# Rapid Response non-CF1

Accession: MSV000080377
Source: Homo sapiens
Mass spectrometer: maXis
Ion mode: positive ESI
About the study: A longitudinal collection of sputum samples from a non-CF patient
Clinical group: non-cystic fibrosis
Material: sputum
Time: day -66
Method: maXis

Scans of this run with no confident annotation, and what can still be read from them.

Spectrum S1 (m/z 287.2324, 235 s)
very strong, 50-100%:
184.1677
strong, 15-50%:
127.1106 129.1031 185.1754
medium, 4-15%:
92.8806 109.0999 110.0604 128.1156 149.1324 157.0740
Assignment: Composition C15H31N2O3+; not identified further. Some main peaks are unassigned, so the spectrum may be mixed.

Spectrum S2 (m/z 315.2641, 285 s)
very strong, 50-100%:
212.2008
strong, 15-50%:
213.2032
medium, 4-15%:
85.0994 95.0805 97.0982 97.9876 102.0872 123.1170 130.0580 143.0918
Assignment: C17H35N2O3+; most likely C17H34N2O3 as [M+H]+. No structure assigned.
Possible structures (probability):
- 2-[3-(decanoylamino)propyl-dimethylazaniumyl]acetate, CCCCCCCCCC(=O)NCCC[N+](C)(C)CC(=O)[O-] as [M+H]+ (46%)
- carboxymethyl-[3-(decanoylamino)propyl]-dimethylazanium, CCCCCCCCCC(=O)NCCC[N+](C)(C)CC(=O)O as [M]+ (11%)
- none of these (43%)
Assigned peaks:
- 123.1170: C9H15+
- 212.2008: C13H26NO+

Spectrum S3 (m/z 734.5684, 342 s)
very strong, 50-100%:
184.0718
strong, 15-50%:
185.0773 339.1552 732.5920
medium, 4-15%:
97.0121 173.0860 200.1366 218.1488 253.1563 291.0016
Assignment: Tentative composition C40H81NO8P+.
Assigned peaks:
- 97.0121: CH5O5+
- 253.1563: C11H26O4P+
- 339.1552: C14H28O7P+

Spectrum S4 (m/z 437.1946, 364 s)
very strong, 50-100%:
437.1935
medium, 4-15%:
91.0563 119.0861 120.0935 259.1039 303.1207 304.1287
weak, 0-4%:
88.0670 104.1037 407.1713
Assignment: Tentative composition C24H30NaO6+. This ion alone may not settle the call.

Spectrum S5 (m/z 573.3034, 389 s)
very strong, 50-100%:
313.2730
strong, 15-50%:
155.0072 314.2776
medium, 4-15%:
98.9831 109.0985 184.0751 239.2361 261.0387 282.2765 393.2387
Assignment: Probably LPI 16:0, C25H49O12P, as [M+H]+.
Assigned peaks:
- 98.9831: H4O4P+
- 239.2361: C16H31O+
- 261.0387: C13H9O6+
- 313.2730: C19H37O3+
- 393.2387: C19H38O6P+

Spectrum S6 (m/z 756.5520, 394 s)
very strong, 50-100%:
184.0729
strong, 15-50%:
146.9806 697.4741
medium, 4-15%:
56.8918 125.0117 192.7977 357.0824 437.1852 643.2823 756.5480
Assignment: Probably PC 34:3, C42H78NO8P, as [M+H]+.

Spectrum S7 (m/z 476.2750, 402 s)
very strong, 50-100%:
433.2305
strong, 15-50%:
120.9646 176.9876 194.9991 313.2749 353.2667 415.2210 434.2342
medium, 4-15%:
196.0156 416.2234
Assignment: Probably LPE 16:0, C21H44NO7P, as [M+Na]+.
Assigned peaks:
- 313.2749: C19H37O3+
- 353.2667: C19H38NaO4+
- 415.2210: C19H37NaO6P+
- 433.2305: C19H39NaO7P+

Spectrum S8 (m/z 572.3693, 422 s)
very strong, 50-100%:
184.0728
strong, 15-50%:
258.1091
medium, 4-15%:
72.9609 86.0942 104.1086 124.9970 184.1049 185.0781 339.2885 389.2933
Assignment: Tentative composition C30H55NO7P+.
Assigned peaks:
- 258.1091: C8H21NO6P+
- 339.2885: C21H39O3+
